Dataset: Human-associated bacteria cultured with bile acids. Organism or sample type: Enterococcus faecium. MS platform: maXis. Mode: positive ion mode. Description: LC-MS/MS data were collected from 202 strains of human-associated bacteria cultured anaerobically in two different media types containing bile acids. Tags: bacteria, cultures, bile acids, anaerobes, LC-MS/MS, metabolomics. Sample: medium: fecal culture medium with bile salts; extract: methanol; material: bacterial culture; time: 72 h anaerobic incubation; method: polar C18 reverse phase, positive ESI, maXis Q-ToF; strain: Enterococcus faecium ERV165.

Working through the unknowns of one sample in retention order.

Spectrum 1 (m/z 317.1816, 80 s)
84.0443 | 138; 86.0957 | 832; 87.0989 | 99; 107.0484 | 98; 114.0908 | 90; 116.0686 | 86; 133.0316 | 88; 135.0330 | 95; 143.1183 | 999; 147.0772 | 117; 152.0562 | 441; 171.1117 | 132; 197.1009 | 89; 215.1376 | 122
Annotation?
Tentative composition C13H25N4O5+. A better scan would help confirm this.
Possible structures for C13H24N4O5 [M+H]+ (probability): Gly-Leu-Gln, CC(C)CC(NC(=O)CN)C(=O)NC(CCC(N)=O)C(=O)O, p=0.06 | Gly-Ile-Gln, CCC(C)C(NC(=O)CN)C(=O)NC(CCC(N)=O)C(=O)O, p=0.03 | CCC(C)C(NC(=O)CNC(=O)CN)C(=O)NC(C)C(=O)O, p=0.03 | other, p=0.88
Fragment ions: 84.0443: C4H6NO+ | 86.0957: C5H12N+ | 107.0484: C7H7O+ | 114.0908: C6H12NO+ | 143.1183: C7H15N2O+ | 147.0772: C5H11N2O3+ | 152.0562: C4H10NO5+ | 171.1117: C8H15N2O2+ | 215.1376: C10H19N2O3+

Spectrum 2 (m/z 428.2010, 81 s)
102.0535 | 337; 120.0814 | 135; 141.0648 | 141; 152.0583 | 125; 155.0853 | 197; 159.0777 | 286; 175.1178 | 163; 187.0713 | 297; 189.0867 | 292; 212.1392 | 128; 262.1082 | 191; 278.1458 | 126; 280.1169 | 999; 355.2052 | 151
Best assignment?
Fragments with one fitting formula: 155.0853 C12H11+, 120.0814 C8H10N+.

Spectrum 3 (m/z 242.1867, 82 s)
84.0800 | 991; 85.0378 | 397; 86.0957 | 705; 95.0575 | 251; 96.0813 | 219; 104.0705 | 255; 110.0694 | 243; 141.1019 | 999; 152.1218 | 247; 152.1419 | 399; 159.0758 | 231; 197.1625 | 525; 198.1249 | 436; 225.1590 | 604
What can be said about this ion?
Tentative composition C12H24N3O2+.
Possible structures for C12H23N3O2 [M+H]+ (probability): 3-(4-aminobutyl)-6-(2-methylpropyl)piperazine-2,5-dione, CC(C)CC1NC(=O)C(CCCCN)NC1=O, p=0.20 | other, p=0.80
Fragment ions: 84.0800: C5H10N+ | 86.0957: C5H12N+ | 96.0813: C6H10N+ | 104.0705: C4H10NO2+ | 141.1019: C7H13N2O+ | 198.1249: C9H16N3O2+ loss of C3H8 | 225.1590: C12H21N2O2+ loss of NH3

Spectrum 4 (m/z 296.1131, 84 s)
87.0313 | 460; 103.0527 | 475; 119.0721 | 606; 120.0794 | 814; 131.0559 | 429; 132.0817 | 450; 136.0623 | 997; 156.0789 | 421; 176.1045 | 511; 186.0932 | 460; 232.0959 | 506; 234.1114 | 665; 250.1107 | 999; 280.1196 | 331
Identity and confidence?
The ion is C14H18NO6+.

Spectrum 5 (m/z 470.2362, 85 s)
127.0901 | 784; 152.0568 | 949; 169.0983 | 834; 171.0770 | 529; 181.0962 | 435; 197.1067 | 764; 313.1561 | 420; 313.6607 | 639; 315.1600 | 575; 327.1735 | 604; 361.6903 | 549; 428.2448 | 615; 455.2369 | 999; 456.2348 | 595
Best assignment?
No confident match or formula.

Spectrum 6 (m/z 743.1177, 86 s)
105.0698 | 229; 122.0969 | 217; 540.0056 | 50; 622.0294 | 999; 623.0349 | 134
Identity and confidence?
Fragments with one fitting formula: 122.0969 C8H12N+, 105.0698 C8H9+.

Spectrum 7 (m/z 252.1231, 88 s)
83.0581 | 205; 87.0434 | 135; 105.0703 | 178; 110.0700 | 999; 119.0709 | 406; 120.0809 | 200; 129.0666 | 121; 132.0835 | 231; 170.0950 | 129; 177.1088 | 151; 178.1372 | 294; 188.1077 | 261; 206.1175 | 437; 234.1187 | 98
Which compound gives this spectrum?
Likely formula C13H17NO4 ([M+H]+, ion C13H18NO4+).

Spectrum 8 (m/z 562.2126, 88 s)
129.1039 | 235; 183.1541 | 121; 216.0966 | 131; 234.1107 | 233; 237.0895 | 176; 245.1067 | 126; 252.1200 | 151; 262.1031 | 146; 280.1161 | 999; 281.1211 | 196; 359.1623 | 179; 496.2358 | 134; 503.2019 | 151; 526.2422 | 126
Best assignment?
Tentative composition C24H36NO14+. A better scan would help confirm this.
Fragment ions: 234.1107: C13H16NO3+ | 237.0895: C16H13O2+ | 280.1161: C14H18NO5+ | 503.2019: C22H33NO12+•

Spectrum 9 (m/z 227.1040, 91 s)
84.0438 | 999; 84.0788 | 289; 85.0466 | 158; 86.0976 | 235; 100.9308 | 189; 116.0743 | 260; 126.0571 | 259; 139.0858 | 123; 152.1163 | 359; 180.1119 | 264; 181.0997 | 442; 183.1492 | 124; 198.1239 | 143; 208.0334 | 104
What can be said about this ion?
Tentative composition C10H15N2O4+.

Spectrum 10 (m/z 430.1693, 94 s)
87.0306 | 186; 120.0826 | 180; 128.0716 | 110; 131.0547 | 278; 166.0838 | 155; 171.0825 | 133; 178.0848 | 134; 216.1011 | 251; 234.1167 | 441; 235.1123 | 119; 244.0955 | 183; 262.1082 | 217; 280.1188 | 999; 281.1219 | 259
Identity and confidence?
Likely formula C19H27NO10 ([M+H]+, ion C19H28NO10+). A better scan would help confirm this.
Fragment ions: 128.0716: C6H10NO2+ | 178.0848: C10H12NO2+ | 216.1011: C13H14NO2+ | 235.1123: C17H15O+ | 244.0955: C11H16O6+• | 262.1082: C14H16NO4+ | 280.1188: C14H18NO5+

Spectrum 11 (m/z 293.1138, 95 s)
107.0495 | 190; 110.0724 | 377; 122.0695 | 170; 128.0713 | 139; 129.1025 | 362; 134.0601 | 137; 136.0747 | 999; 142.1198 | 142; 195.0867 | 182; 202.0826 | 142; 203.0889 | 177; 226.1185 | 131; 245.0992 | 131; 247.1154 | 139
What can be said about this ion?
Tentative composition C14H17N2O5+. Likely class: Carboxylic acids and derivatives.
Fragment ions: 107.0495: C7H7O+ | 128.0713: C6H10NO2+ | 129.1025: C6H13N2O+ | 134.0601: C8H8NO+ | 136.0747: C8H10NO+

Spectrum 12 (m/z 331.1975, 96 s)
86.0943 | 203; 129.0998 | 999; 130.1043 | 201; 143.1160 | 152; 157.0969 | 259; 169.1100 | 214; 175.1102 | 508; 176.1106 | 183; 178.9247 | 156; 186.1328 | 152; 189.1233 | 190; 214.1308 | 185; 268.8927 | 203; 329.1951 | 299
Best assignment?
Tentative composition C14H27N4O5+. A better scan would help confirm this.

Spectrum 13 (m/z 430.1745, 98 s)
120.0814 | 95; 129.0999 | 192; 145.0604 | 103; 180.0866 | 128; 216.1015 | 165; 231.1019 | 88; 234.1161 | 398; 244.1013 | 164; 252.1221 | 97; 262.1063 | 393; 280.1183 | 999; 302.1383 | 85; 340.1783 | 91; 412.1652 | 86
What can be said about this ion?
Likely formula C19H27NO10 ([M+H]+, ion C19H28NO10+). A better scan would help confirm this.
Fragment ions: 120.0814: C8H10N+ | 180.0866: C6H14NO5+ | 216.1015: C13H14NO2+ | 231.1019: C14H15O3+ | 244.1013: C7H18NO8+ | 252.1221: C13H18NO4+ | 262.1063: C14H16NO4+ | 280.1183: C14H18NO5+ | 302.1383: C17H20NO4+

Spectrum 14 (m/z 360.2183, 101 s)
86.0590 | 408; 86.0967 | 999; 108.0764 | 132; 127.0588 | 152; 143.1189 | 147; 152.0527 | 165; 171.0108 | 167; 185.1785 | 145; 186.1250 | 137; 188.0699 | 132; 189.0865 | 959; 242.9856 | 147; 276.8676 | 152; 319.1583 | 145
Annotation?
Tentative composition C21H30NO4+. A better scan would help confirm this. Some main peaks are unassigned, so the spectrum may be mixed.

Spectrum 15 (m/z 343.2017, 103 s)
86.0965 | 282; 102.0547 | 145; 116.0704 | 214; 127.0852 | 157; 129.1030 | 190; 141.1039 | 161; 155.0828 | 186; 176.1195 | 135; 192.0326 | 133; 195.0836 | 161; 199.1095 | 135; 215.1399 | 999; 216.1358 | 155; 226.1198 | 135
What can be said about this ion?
Fragments with one fitting formula: 129.1030 C6H13N2O+, 116.0704 C5H10NO2+, 102.0547 C4H8NO2+, 86.0965 C5H12N+. Often a marker: 86.0965 (leucine or isoleucine immonium); isomers are possible.

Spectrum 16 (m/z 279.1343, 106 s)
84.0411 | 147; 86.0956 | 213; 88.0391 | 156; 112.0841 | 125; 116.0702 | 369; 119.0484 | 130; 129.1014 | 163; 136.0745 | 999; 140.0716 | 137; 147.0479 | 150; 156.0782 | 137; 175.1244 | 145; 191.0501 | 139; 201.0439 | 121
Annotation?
Tentative composition C14H19N2O4+. Likely class: Carboxylic acids and derivatives.
Fragment ions: 86.0956: C5H12N+ | 88.0391: C3H6NO2+ | 116.0702: C5H10NO2+ | 119.0484: C8H7O+ | 129.1014: C6H13N2O+ | 136.0745: C8H10NO+ | 140.0716: C7H10NO2+

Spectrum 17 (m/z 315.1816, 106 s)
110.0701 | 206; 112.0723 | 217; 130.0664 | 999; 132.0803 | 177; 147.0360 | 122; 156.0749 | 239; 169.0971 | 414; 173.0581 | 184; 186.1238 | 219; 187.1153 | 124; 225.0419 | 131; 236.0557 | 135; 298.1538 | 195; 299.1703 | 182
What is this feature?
Tentative composition C17H23N4O2+.

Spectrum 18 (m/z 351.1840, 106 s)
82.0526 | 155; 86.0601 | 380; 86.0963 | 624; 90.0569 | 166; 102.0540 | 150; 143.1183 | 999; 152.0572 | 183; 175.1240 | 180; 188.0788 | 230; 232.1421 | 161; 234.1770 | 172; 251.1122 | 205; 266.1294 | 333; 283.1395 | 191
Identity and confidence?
Tentative composition C19H28ClN2O2+. A better scan would help confirm this.
Fragment ions: 86.0601: C4H8NO+ | 86.0963: C5H12N+ | 102.0540: C4H8NO2+ | 143.1183: C7H15N2O+ | 152.0572: C7H8N2O2+• | 266.1294: C15H21ClNO+ loss of C4H7NO

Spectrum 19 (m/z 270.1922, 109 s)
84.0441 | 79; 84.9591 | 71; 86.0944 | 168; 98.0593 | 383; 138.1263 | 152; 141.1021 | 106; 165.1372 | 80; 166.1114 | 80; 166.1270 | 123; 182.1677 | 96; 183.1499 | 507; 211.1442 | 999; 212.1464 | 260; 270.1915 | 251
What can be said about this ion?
[M+H]+ of C12H23N5O2; a weak lead is cyclo(L-Leu-Arg), CC(C)CC1NC(=O)C(CCCNC(=N)N)NC1=O or something close to it.
Possible structures for C12H23N5O2 [M+H]+ (probability): cyclo(L-Leu-Arg), CC(C)CC1NC(=O)C(CCCNC(=N)N)NC1=O, p=0.40 | CCC(C)C1NC(=O)C(CCCNC(=N)N)NC1=O (in silico), p=0.05 | other, p=0.55
Fragment ions: 84.0441: C4H6NO+ | 98.0593: C5H8NO+ | 141.1021: C7H13N2O+ | 183.1499: C10H19N2O+ loss of C2H5N3O | 211.1442: C11H19N2O2+ loss of CH5N3 | 270.1915: C12H24N5O2+ precursor

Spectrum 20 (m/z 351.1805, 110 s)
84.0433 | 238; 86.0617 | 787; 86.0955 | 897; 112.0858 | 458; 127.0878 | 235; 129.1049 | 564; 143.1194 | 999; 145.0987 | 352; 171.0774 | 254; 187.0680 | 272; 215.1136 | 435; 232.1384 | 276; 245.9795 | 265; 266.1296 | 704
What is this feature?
Fragments with one fitting formula: 86.0955 C5H12N+. Often a marker: 86.0955 (leucine or isoleucine immonium); isomers are possible.

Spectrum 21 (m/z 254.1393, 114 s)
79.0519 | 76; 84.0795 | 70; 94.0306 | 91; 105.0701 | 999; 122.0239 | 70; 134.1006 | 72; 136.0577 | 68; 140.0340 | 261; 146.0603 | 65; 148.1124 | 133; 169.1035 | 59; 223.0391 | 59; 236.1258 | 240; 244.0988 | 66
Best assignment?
Likely formula C13H19NO4 ([M+H]+, ion C13H20NO4+). Likely class: Benzene and substituted derivatives.
Fragment ions: 84.0795: C5H10N+ | 105.0701: C8H9+ | 122.0239: C6H4NO2+ | 140.0340: C6H6NO3+ | 148.1124: C10H14N+

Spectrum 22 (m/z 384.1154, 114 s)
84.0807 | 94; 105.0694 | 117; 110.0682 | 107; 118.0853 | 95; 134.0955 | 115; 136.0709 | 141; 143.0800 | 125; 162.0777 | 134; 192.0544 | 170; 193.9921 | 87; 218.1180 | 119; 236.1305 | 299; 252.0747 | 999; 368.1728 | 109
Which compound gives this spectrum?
Tentatively S-N6-succinyladenosine, O=C(O)CC(Nc1ncnc2c1ncn2C1OC(CO)C(O)C1O)C(=O)O (C14H17N5O8, [M+H]+).
Possible structures for C14H17N5O8 [M+H]+ (probability): S-N6-succinyladenosine, O=C(O)CC(Nc1ncnc2c1ncn2C1OC(CO)C(O)C1O)C(=O)O, p=0.55 | other, p=0.45
Fragment ions: 84.0807: C5H10N+ | 105.0694: C8H9+ | 118.0853: C5H12NO2+ | 134.0955: C9H12N+ | 136.0709: C3H10N3O3+ | 162.0777: C7H8N5+ | 193.9921: C4H4NO8+ | 252.0747: C11H12N2O5+•

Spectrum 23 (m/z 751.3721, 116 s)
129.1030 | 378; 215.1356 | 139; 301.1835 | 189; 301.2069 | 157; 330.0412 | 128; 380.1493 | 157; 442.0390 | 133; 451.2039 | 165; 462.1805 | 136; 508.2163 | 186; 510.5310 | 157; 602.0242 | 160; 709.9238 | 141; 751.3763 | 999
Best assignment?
Fragments with one fitting formula: 129.1030 C6H13N2O+.

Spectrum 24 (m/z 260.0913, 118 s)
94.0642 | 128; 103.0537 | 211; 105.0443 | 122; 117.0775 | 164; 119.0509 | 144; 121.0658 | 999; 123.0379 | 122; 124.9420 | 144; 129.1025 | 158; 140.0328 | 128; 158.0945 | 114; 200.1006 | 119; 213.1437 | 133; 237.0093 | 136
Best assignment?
Tentative composition C14H14NO4+.

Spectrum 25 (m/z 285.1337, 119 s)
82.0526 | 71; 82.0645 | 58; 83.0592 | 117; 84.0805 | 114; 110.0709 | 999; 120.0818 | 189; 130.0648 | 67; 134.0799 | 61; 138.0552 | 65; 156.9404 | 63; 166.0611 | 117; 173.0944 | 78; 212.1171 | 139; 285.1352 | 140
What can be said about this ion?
Tentative composition C15H17N4O2+. A better scan would help confirm this.
Possible structures for C15H16N4O2 [M+H]+ (probability): CYCLO(-HIS-PHE), O=C1NC(Cc2cnc[nH]2)C(=O)NC1Cc1ccccc1, p=0.25 | other, p=0.75
Fragment ions: 82.0645: C5H8N+ | 83.0592: C4H7N2+ | 84.0805: C5H10N+ | 110.0709: C5H8N3+ | 120.0818: C8H10N+ | 130.0648: C9H8N+ | 138.0552: C7H8NO2+ | 166.0611: C7H8N3O2+ | 212.1171: C13H14N3+ loss of C2H3NO2 | 285.1352: C15H17N4O2+ precursor

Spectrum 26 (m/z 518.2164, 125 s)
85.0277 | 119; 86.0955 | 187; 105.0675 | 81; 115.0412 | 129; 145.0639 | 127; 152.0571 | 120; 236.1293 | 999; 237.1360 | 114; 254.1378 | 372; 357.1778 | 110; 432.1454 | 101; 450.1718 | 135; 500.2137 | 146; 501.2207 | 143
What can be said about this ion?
Fragments with one fitting formula: 86.0955 C5H12N+. Often a marker: 86.0955 (leucine or isoleucine immonium); isomers are possible.

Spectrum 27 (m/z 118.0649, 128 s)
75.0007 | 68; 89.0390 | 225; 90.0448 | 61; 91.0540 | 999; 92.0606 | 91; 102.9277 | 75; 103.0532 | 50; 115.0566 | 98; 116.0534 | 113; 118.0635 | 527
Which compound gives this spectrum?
Precursor loses HCN to 91.0540. Candidate ion formulas, none certain: C8H8N+, score 0.93. Assuming C8H8N+: fragments: 91.0540 C7H7+, 89.0390 C7H5+. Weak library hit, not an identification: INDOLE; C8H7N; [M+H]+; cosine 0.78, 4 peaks.

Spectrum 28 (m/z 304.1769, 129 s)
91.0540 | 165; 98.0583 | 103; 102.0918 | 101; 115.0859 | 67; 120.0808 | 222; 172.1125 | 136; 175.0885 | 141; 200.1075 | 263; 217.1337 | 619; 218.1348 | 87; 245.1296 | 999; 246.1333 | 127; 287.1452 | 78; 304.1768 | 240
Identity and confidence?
[M+H]+ of C15H21N5O2; probably N=C(N)NCCCC1NC(=O)C(Cc2ccccc2)NC1=O or a near isomer. Likely class: Carboxylic acids and derivatives.
Possible structures for C15H21N5O2 [M+H]+ (probability): N=C(N)NCCCC1NC(=O)C(Cc2ccccc2)NC1=O, p=0.72 | other, p=0.28
Fragment ions: 91.0540: C7H7+ | 102.0918: C5H12NO+ | 115.0859: C5H11N2O+ | 120.0808: C8H10N+ | 172.1125: C12H14N+ | 200.1075: C13H14NO+ | 217.1337: C13H17N2O+ loss of C2H5N3O | 245.1296: C14H17N2O2+ loss of CH5N3 | 304.1768: C15H22N5O2+ precursor

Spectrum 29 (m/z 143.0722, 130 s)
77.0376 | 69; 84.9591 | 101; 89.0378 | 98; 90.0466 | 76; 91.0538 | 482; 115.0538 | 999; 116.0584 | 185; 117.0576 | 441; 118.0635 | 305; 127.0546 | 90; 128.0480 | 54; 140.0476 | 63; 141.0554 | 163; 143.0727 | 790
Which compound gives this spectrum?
Fragments with one fitting formula: 127.0546 C10H7+, 115.0538 C9H7+.
